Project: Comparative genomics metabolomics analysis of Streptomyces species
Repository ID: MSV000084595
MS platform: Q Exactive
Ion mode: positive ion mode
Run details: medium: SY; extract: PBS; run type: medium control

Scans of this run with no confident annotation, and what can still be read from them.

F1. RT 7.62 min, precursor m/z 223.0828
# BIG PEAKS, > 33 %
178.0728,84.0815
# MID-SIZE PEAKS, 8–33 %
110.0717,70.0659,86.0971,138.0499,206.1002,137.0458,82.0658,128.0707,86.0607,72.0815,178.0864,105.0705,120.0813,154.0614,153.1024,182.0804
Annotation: By mass alone: 154.0614 C6H8N3O2+, 137.0458 C5H5N4O+, 128.0707 C6H10NO2+, 120.0813 C8H10N+, 110.0717 C5H8N3+, 105.0705 C8H9+, 86.0607 C4H8NO+, 84.0815 C5H10N+, 82.0658 C5H8N+, 72.0815 C4H10N+, 70.0659 C4H8N+.

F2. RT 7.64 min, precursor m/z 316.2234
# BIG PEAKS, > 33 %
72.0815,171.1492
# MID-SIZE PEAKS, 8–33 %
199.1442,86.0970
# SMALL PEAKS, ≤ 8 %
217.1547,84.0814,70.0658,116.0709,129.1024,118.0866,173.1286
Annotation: Likely CC(C)C(N)C(=O)NC(C(=O)NC(C(=O)O)C(C)C)C(C)C or a close isomer (C15H29N3O4, [M+H]+).
Possible structures for C15H29N3O4 [M+H]+ (probability): 71% CC(C)C(N)C(=O)NC(C(=O)NC(C(=O)O)C(C)C)C(C)C | 29% something else
Fragment ions: 72.0815 C4H10N+ | 84.0814 C5H10N+ | 86.0970 C5H12N+ | 171.1492 C9H19N2O+ (C6H11NO3 lost) | 199.1442 C10H19N2O2+ (C5H11NO2 lost) | 217.1547 C10H21N2O3+ (C5H9NO lost)

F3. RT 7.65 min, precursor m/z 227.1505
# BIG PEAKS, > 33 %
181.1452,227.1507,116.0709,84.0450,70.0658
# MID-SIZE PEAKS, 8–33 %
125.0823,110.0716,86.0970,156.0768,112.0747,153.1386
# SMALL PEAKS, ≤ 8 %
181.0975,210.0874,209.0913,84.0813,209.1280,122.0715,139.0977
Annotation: Tentative composition C10H19N4O2+. Class: Carboxylic acids and derivatives.
Fragment ions: 70.0658 C4H8N+ (C6H11N3O2 lost) | 84.0450 C4H6NO+ (C6H13N3O lost) | 84.0813 C5H10N+ (C5H9N3O2 lost) | 86.0970 C5H12N+ (C5H7N3O2 lost) | 110.0716 C5H8N3+ (C5H11NO2 lost) | 116.0709 C5H10NO2+ (C5H9N3 lost) | 122.0715 C6H8N3+ (C4H11NO2 lost) | 125.0823 C5H9N4+ (C5H10O2 lost) | 139.0977 C6H11N4+ (C4H8O2 lost) | 153.1386 C9H17N2+ (CH2N2O2 lost) | 156.0768 C6H10N3O2+ (C4H9N lost) | 181.0975 C9H13N2O2+ (CH6N2 lost) | 181.1452 C9H17N4+ (CH2O2 lost) | 227.1507 precursor

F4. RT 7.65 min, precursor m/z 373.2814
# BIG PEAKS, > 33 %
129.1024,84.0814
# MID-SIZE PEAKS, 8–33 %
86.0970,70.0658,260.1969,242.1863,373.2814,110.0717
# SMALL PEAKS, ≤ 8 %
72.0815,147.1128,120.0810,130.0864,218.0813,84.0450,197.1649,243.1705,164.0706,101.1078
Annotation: Tentatively Lys-Ile-Leu, CCC(C)C(NC(=O)C(N)CCCCN)C(=O)NC(CC(C)C)C(=O)O or a related isomer (C18H36N4O4, [M+H]+).
Fragment ions: 70.0658 C4H8N+ | 72.0815 C4H10N+ | 84.0814 C5H10N+ | 86.0970 C5H12N+ | 110.0717 C5H8N3+ | 129.1024 C6H13N2O+ | 147.1128 C6H15N2O2+ | 242.1863 C12H24N3O2+ (C6H13NO2 lost) | 260.1969 C12H26N3O3+ (C6H11NO lost) | 373.2814 precursor

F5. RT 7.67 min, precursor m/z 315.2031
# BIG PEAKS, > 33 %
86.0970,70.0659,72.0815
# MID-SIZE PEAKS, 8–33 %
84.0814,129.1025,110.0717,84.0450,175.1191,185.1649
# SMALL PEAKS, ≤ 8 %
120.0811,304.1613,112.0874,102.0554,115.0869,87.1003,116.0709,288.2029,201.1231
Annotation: Tentative composition C14H27N4O4+.
Fragment ions: 70.0659 C4H8N+ | 72.0815 C4H10N+ | 84.0450 C4H6NO+ | 84.0814 C5H10N+ | 86.0970 C5H12N+ | 102.0554 C4H8NO2+ | 110.0717 C5H8N3+ | 112.0874 C5H10N3+ | 115.0869 C5H11N2O+ | 120.0811 C8H10N+ (C6H17N3O4 lost) | 129.1025 C6H13N2O+ (C8H14N2O3 lost) | 175.1191 C6H15N4O2+ (C8H12O2 lost) | 185.1649 C10H21N2O+ (C4H6N2O3 lost)

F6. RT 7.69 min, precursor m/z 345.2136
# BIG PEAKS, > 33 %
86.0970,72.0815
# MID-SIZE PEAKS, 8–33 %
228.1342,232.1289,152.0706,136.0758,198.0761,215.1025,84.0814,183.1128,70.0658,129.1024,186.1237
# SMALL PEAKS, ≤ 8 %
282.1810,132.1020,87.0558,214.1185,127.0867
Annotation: Tentatively Ile-Asn-Val, CCC(C)C(N)C(=O)NC(CC(N)=O)C(=O)NC(C(=O)O)C(C)C or a related isomer (C15H28N4O5, [M+H]+).
Possible structures for C15H28N4O5 [M+H]+ (probability): 38% Ile-Asn-Val, CCC(C)C(N)C(=O)NC(CC(N)=O)C(=O)NC(C(=O)O)C(C)C | 7% Leu-Asn-Val, CC(C)CC(N)C(=O)NC(CC(N)=O)C(=O)NC(C(=O)O)C(C)C | 55% something else
Fragment ions: 70.0658 C4H8N+ | 72.0815 C4H10N+ | 84.0814 C5H10N+ | 86.0970 C5H12N+ | 87.0558 C3H7N2O+ | 127.0867 C6H11N2O+ | 129.1024 C6H13N2O+ | 132.1020 C6H14NO2+ | 136.0758 C8H10NO+ | 152.0706 C8H10NO2+ (C7H19N3O3 lost) | 183.1128 C9H15N2O2+ (C6H14N2O3 lost) | 186.1237 C8H16N3O2+ (C7H13NO3 lost) | 198.0761 C9H12NO4+ (C6H17N3O lost) | 214.1185 C9H16N3O3+ (C6H13NO2 lost) | 215.1025 C9H15N2O4+ (C6H14N2O lost) | 228.1342 C10H18N3O3+ (C5H11NO2 lost) | 232.1289 C9H18N3O4+ (C6H11NO lost) | 282.1810 C14H24N3O3+ (CH5NO2 lost)

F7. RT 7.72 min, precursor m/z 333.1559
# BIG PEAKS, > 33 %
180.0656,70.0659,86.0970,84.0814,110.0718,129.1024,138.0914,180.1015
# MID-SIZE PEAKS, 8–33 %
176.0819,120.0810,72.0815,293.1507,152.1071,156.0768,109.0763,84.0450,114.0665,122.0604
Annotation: Tentative formulas, best first: C16H21N4O4+ (100% of fragment height). Top candidate: [M+H]+ of C16H20N4O4. Assuming C16H21N4O4+: fragment formulas: 293.1507 C15H21N2O4+, 180.1015 C10H14NO2+, 180.0656 C9H10NO3+, 176.0819 C9H10N3O+, 156.0768 C6H10N3O2+, 152.1071 C9H14NO+, 138.0914 C8H12NO+, 129.1024 C6H13N2O+, 122.0604 C7H8NO+, 120.0810 C8H10N+, 114.0665 C4H8N3O+, 110.0718 C5H8N3+, 109.0763 C6H9N2+, 86.0970 C5H12N+, 84.0814 C5H10N+, 84.0450 C4H6NO+, 72.0815 C4H10N+, 70.0659 C4H8N+.

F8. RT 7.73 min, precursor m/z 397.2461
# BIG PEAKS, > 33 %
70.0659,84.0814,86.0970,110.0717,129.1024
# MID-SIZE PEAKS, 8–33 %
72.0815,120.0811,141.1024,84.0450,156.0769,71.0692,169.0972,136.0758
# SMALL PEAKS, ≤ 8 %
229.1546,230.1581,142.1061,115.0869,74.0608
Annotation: Tentative composition C19H33N4O5+.
Fragment ions: 70.0659 C4H8N+ | 72.0815 C4H10N+ | 74.0608 C3H8NO+ | 84.0450 C4H6NO+ | 84.0814 C5H10N+ | 86.0970 C5H12N+ | 110.0717 C5H8N3+ | 115.0869 C5H11N2O+ | 120.0811 C8H10N+ | 129.1024 C6H13N2O+ | 136.0758 C8H10NO+ | 141.1024 C7H13N2O+ | 156.0769 C6H10N3O2+ | 169.0972 C8H13N2O2+ | 229.1546 C11H21N2O3+ (C8H12N2O2 lost)

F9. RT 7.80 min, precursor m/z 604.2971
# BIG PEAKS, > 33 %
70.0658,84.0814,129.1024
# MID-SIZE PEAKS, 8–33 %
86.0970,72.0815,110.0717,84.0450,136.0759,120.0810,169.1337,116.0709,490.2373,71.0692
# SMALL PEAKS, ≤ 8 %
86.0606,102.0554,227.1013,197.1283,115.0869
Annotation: By mass alone: 169.1337 C9H17N2O+, 136.0759 C8H10NO+, 129.1024 C6H13N2O+, 120.0810 C8H10N+, 116.0709 C5H10NO2+, 115.0869 C5H11N2O+, 110.0717 C5H8N3+, 102.0554 C4H8NO2+, 86.0970 C5H12N+, 86.0606 C4H8NO+, 84.0814 C5H10N+, 84.0450 C4H6NO+, 72.0815 C4H10N+, 70.0658 C4H8N+.

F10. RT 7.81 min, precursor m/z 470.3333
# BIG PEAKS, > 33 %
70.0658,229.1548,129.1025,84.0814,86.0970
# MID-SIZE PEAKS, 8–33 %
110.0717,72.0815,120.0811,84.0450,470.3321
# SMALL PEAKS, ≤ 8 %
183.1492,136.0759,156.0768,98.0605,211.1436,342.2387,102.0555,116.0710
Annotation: Tentative formulas, best first: C23H44N5O5+ (100% of fragment height). By mass alone: 136.0759 C8H10NO+, 129.1025 C6H13N2O+, 120.0811 C8H10N+, 110.0717 C5H8N3+, 86.0970 C5H12N+, 84.0814 C5H10N+, 84.0450 C4H6NO+, 72.0815 C4H10N+, 70.0658 C4H8N+.

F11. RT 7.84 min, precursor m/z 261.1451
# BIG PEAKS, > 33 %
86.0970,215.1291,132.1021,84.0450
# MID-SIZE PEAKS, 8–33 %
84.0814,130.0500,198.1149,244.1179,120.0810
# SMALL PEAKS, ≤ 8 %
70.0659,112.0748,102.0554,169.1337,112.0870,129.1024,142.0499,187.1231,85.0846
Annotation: Likely gamma-Glutamylleucine, CC(C)CC(NC(=O)CCC(N)C(=O)O)C(=O)O or a close isomer (C11H20N2O5, [M+H]+).
Possible structures for C11H20N2O5 [M+H]+ (probability): 32% gamma-Glutamylleucine, CC(C)CC(NC(=O)CCC(N)C(=O)O)C(=O)O | 8% gamma-Glu-Ile, CCC(C)C(NC(=O)CCC(N)C(=O)O)C(=O)O | 3% 2-[[(4S)-4-amino-4-carboxybutanoyl]amino]hexanoic acid, CCCCC(NC(=O)CCC(N)C(=O)O)C(=O)O | 57% something else
Fragment ions: 70.0659 C4H8N+ (C7H13NO5 lost) | 84.0450 C4H6NO+ (C7H15NO4 lost) | 84.0814 C5H10N+ (C6H11NO5 lost) | 86.0970 C5H12N+ (C6H9NO5 lost) | 102.0554 C4H8NO2+ (C7H13NO3 lost) | 120.0810 C8H10N+ (C3H11NO5 lost) | 129.1024 C6H13N2O+ (C5H8O4 lost) | 130.0500 C5H8NO3+ (C6H13NO2 lost) | 132.1021 C6H14NO2+ (C5H7NO3 lost) | 169.1337 C9H17N2O+ (C2H4O4 lost) | 244.1179 C11H18NO5+ (NH3 lost)

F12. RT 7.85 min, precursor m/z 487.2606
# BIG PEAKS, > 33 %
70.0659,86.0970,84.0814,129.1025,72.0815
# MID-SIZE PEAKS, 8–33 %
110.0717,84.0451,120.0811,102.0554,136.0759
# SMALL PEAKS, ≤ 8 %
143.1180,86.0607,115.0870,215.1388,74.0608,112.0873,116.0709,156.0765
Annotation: By mass alone: 156.0765 C6H10N3O2+, 143.1180 C7H15N2O+, 136.0759 C8H10NO+, 129.1025 C6H13N2O+, 120.0811 C8H10N+, 116.0709 C5H10NO2+, 115.0870 C5H11N2O+, 112.0873 C5H10N3+, 110.0717 C5H8N3+, 102.0554 C4H8NO2+, 86.0970 C5H12N+, 86.0607 C4H8NO+, 84.0814 C5H10N+, 84.0451 C4H6NO+, 72.0815 C4H10N+, 70.0659 C4H8N+.

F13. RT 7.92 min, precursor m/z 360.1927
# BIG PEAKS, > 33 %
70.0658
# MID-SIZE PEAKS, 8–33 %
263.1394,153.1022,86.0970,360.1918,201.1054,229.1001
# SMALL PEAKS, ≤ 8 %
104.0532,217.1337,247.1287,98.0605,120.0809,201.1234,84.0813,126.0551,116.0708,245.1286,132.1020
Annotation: Likely Pro-Pro-Phe, O=C(O)C(Cc1ccccc1)NC(=O)C1CCCN1C(=O)C1CCCN1 or a close isomer (C19H25N3O4, [M+H]+).
Possible structures for C19H25N3O4 [M+H]+ (probability): 70% Pro-Pro-Phe, O=C(O)C(Cc1ccccc1)NC(=O)C1CCCN1C(=O)C1CCCN1 | 30% something else
Fragment ions: 70.0658 C4H8N+ | 86.0970 C5H12N+ | 98.0605 C5H8NO+ | 120.0809 C8H10N+ | 153.1022 C8H13N2O+ | 217.1337 C13H17N2O+ (C6H9NO3 lost) | 263.1394 C14H19N2O3+ (C5H7NO lost) | 360.1918 precursor

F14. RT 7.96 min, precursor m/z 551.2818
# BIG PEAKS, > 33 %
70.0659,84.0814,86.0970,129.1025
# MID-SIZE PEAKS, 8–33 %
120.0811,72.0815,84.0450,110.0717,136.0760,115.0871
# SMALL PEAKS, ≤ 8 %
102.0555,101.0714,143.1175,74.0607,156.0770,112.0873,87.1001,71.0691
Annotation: Tentative composition C25H39N6O8+. This spectrum alone may not be enough to confirm it.
Fragment ions: 70.0659 C4H8N+ | 72.0815 C4H10N+ | 74.0607 C3H8NO+ | 84.0450 C4H6NO+ | 84.0814 C5H10N+ | 86.0970 C5H12N+ | 101.0714 C4H9N2O+ | 102.0555 C4H8NO2+ | 110.0717 C5H8N3+ | 112.0873 C5H10N3+ | 115.0871 C5H11N2O+ | 120.0811 C8H10N+ | 129.1025 C6H13N2O+ | 136.0760 C8H10NO+ | 143.1175 C7H15N2O+ | 156.0770 C6H10N3O2+

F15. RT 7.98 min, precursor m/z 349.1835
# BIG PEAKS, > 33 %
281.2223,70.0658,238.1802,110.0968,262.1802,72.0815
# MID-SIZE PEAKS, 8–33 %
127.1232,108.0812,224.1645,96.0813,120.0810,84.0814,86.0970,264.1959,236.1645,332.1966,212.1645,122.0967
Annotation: By mass alone: 127.1232 C7H15N2+, 122.0967 C8H12N+, 120.0810 C8H10N+, 110.0968 C7H12N+, 108.0812 C7H10N+, 96.0813 C6H10N+, 86.0970 C5H12N+, 84.0814 C5H10N+, 72.0815 C4H10N+, 70.0658 C4H8N+.

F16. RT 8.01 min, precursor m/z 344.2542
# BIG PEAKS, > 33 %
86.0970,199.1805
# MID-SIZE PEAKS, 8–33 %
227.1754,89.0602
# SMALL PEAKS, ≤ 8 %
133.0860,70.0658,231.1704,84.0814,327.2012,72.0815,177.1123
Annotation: Tentatively Leu-Ile-Val, CCC(C)C(NC(=O)C(N)CC(C)C)C(=O)NC(C(=O)O)C(C)C or a related isomer (C17H33N3O4, [M+H]+).
Possible structures for C17H33N3O4 [M+H]+ (probability): 18% Ile-Ile-Val, CCC(C)C(N)C(=O)NC(C(=O)NC(C(=O)O)C(C)C)C(C)CC | 7% Leu-Ile-Val, CCC(C)C(NC(=O)C(N)CC(C)C)C(=O)NC(C(=O)O)C(C)C | 7% Ile-Leu-Val, CCC(C)C(N)C(=O)NC(CC(C)C)C(=O)NC(C(=O)O)C(C)C | 5% Leu-Leu-Val, CC(C)CC(N)C(=O)NC(CC(C)C)C(=O)NC(C(=O)O)C(C)C | 63% something else
Fragment ions: 70.0658 C4H8N+ | 84.0814 C5H10N+ | 86.0970 C5H12N+ | 199.1805 C11H23N2O+ (C6H11NO3 lost) | 227.1754 C12H23N2O2+ (C5H11NO2 lost) | 231.1704 C11H23N2O3+ (C6H11NO lost)

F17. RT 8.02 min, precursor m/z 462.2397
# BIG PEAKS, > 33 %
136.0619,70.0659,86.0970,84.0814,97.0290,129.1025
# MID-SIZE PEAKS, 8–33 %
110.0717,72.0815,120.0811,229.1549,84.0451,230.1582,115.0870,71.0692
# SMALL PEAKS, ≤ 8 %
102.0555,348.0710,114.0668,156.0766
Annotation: By mass alone: 156.0766 C6H10N3O2+, 136.0619 C5H6N5+, 129.1025 C6H13N2O+, 120.0811 C8H10N+, 115.0870 C5H11N2O+, 110.0717 C5H8N3+, 102.0555 C4H8NO2+, 97.0290 C5H5O2+, 86.0970 C5H12N+, 84.0814 C5H10N+, 84.0451 C4H6NO+, 72.0815 C4H10N+, 70.0659 C4H8N+.

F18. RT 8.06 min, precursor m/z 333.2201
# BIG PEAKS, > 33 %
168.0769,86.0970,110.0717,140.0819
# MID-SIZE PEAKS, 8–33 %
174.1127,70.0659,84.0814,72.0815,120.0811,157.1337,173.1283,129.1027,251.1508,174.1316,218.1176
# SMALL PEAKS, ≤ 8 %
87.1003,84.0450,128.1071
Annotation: By mass alone: 174.1127 C8H16NO3+, 157.1337 C8H17N2O+, 129.1027 C6H13N2O+, 128.1071 C7H14NO+, 120.0811 C8H10N+, 110.0717 C5H8N3+, 86.0970 C5H12N+, 84.0814 C5H10N+, 84.0450 C4H6NO+, 72.0815 C4H10N+, 70.0659 C4H8N+.

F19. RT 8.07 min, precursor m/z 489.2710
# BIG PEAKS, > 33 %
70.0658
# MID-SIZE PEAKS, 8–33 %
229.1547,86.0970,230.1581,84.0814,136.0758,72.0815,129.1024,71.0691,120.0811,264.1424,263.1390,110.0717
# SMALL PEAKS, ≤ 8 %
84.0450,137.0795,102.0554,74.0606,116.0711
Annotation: Tentative formulas, best first: C25H37N4O6+ (88% of fragment height). By mass alone: 136.0758 C8H10NO+, 129.1024 C6H13N2O+, 120.0811 C8H10N+, 110.0717 C5H8N3+, 86.0970 C5H12N+, 84.0814 C5H10N+, 84.0450 C4H6NO+, 72.0815 C4H10N+, 70.0658 C4H8N+.

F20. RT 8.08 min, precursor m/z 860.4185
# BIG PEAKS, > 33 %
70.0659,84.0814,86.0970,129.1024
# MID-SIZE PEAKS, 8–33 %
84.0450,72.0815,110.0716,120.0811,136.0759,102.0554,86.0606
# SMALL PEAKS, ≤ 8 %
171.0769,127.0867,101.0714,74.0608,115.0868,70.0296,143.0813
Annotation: By mass alone: 171.0769 C7H11N2O3+, 136.0759 C8H10NO+, 129.1024 C6H13N2O+, 127.0867 C6H11N2O+, 120.0811 C8H10N+, 115.0868 C5H11N2O+, 110.0716 C5H8N3+, 102.0554 C4H8NO2+, 101.0714 C4H9N2O+, 86.0970 C5H12N+, 86.0606 C4H8NO+, 84.0814 C5H10N+, 84.0450 C4H6NO+, 74.0608 C3H8NO+, 72.0815 C4H10N+, 70.0659 C4H8N+.

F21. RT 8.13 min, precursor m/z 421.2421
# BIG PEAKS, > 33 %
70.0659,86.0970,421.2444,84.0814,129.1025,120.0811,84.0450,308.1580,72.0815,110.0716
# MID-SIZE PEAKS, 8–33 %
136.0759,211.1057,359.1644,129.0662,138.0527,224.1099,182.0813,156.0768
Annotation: Likely formula C19H34N4O5 ([M+Na]+, ion C19H34N4NaO5+). This ion alone may not settle the call.
Fragment ions: 70.0659 C4H8N+ | 72.0815 C4H10N+ | 84.0450 C4H6NO+ | 84.0814 C5H10N+ | 86.0970 C5H12N+ | 110.0716 C5H8N3+ | 120.0811 C8H10N+ | 129.0662 C5H9N2O2+ | 129.1025 C6H13N2O+ | 136.0759 C8H10NO+ | 138.0527 C5H9NNaO2+ | 156.0768 C6H10N3O2+ | 182.0813 C9H12NO3+ | 211.1057 C8H16N2NaO3+ | 308.1580 C13H23N3NaO4+ (C6H11NO lost) | 421.2444 precursor

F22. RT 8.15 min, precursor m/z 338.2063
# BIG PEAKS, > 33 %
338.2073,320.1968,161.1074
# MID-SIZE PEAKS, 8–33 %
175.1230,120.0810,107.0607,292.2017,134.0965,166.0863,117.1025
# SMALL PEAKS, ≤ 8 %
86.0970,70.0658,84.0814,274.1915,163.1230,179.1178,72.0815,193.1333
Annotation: Likely formula C17H27N3O4 ([M+H]+, ion C17H28N3O4+).
Fragment ions: 70.0658 C4H8N+ | 72.0815 C4H10N+ | 84.0814 C5H10N+ | 86.0970 C5H12N+ | 107.0607 C6H7N2+ | 117.1025 C5H13N2O+ | 120.0810 C8H10N+ | 134.0965 C9H12N+ | 161.1074 C10H13N2+ (C7H15NO4 lost) | 163.1230 C10H15N2+ (C7H13NO4 lost) | 166.0863 C9H12NO2+ (C8H16N2O2 lost) | 175.1230 C11H15N2+ (C6H13NO4 lost) | 179.1178 C10H15N2O+ (C7H13NO3 lost) | 193.1333 C11H17N2O+ (C6H11NO3 lost) | 274.1915 C16H24N3O+ (CH2O2 + H2O lost) | 292.2017 C16H26N3O2+ (CH2O2 lost) | 320.1968 C17H26N3O3+ (H2O lost) | 338.2073 precursor

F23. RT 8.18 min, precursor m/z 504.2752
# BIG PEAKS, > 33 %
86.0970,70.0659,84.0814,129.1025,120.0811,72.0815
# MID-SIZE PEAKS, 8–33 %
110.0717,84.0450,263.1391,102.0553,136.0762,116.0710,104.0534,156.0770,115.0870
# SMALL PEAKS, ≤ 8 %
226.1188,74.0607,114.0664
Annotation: By mass alone: 156.0770 C6H10N3O2+, 136.0762 C8H10NO+, 129.1025 C6H13N2O+, 120.0811 C8H10N+, 116.0710 C5H10NO2+, 115.0870 C5H11N2O+, 114.0664 C4H8N3O+, 110.0717 C5H8N3+, 102.0553 C4H8NO2+, 86.0970 C5H12N+, 84.0814 C5H10N+, 84.0450 C4H6NO+, 74.0607 C3H8NO+, 72.0815 C4H10N+, 70.0659 C4H8N+.

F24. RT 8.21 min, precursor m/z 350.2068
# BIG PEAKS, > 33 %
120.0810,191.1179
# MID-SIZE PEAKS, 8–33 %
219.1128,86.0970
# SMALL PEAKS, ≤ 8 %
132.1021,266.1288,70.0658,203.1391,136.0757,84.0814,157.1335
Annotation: Tentatively Ala-Phe-Ile, CCC(C)C(NC(=O)C(Cc1ccccc1)NC(=O)C(C)N)C(=O)O or a related isomer (C18H27N3O4, [M+H]+).
Possible structures for C18H27N3O4 [M+H]+ (probability): 16% Ala-Phe-Leu, CC(C)CC(NC(=O)C(Cc1ccccc1)NC(=O)C(C)N)C(=O)O | 12% Ala-Phe-Ile, CCC(C)C(NC(=O)C(Cc1ccccc1)NC(=O)C(C)N)C(=O)O | 72% something else
Fragment ions: 70.0658 C4H8N+ | 86.0970 C5H12N+ | 120.0810 C8H10N+ | 132.1021 C6H14NO2+ | 191.1179 C11H15N2O+ (C7H13NO3 lost) | 219.1128 C12H15N2O2+ (C6H13NO2 lost) | 266.1288 C16H16N3O+ (C2H12O3 lost)

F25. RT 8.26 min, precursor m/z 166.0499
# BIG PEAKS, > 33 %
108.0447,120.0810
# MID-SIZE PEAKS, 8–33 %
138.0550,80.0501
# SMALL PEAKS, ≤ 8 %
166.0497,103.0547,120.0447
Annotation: Likely formula C8H7NO3 ([M+H]+, ion C8H8NO3+).
Fragment ions: 80.0501 C5H6N+ (C3H2O3 lost) | 108.0447 C6H6NO+ (C2H2O2 lost) | 138.0550 C7H8NO2+ (CO lost) | 166.0497 precursor
